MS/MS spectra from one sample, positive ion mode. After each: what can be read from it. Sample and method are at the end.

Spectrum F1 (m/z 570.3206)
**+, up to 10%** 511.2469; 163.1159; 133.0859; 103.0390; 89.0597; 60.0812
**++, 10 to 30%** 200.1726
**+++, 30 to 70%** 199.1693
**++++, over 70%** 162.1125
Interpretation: Ranked ion formulas (unconfirmed): C36H44NO5+ 0.59. If C36H44NO5+: fragments: 199.1693 C12H23O2+, 162.1125 C7H16NO3+. It comes off at 353 s.

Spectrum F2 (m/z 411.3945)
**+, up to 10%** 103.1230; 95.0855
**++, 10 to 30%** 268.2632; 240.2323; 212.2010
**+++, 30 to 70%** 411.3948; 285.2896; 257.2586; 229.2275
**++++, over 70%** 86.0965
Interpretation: [M+H]+ of C25H50N2O2; a weak lead is N-[7-(nonanoylamino)heptyl]nonanamide, CCCCCCCCC(=O)NCCCCCCCNC(=O)CCCCCCCC or something close to it. Likely class: Fatty Acyls. Confidence 0.51. It comes off at 451 s.
Peak assignments: m/z 86.0965 C5H12N+; m/z 95.0855 C7H11+; m/z 103.1230 C5H15N2+; m/z 212.2010 C13H26NO+ (C12H25NO lost); m/z 229.2275 C13H29N2O+ (C12H22O lost); m/z 240.2323 C15H30NO+ (C10H21NO lost); m/z 257.2586 C15H33N2O+ (C10H18O lost); m/z 268.2632 C17H34NO+ (C8H17NO lost); m/z 285.2896 C17H37N2O+ (C8H14O lost); m/z 411.3948 C25H51N2O2+ precursor

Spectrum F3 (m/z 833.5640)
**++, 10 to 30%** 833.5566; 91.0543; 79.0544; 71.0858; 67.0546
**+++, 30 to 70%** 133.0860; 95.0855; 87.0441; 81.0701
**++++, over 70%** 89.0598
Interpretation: Small ions: 95.0855 C7H11+, 91.0543 C7H7+, 89.0598 C4H9O2+, 87.0441 C4H7O2+, 81.0701 C6H9+, 79.0544 C6H7+, 71.0858 C5H11+, 67.0546 C5H7+. Possible markers: 91.0543 (benzyl or tropylium), 89.0598 (polyethylene glycol unit). It comes off at 480 s.

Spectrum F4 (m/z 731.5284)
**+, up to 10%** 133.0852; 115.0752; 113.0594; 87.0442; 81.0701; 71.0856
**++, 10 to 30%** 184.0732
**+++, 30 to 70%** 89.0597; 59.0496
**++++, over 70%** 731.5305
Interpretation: Small ions: 89.0597 C4H9O2+, 87.0442 C4H7O2+, 81.0701 C6H9+, 71.0856 C5H11+, 59.0496 C3H7O+. Possible markers: 89.0597 (polyethylene glycol unit). It comes off at 525 s.

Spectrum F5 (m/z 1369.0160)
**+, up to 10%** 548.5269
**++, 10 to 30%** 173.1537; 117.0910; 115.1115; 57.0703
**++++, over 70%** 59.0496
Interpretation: Small ions: 173.1537 C10H21O2+, 117.0910 C6H13O2+, 59.0496 C3H7O+, 57.0703 C4H9+. It comes off at 568 s.

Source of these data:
Sample origin: Homo sapiens
Mass spectrometer: Q Exactive
Study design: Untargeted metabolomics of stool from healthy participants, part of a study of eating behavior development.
Run details: method: C18 RP-UHPLC, Q Exactive, positive mode; extract: ethanol-water (9:1); material: stool; clinical group: healthy
Data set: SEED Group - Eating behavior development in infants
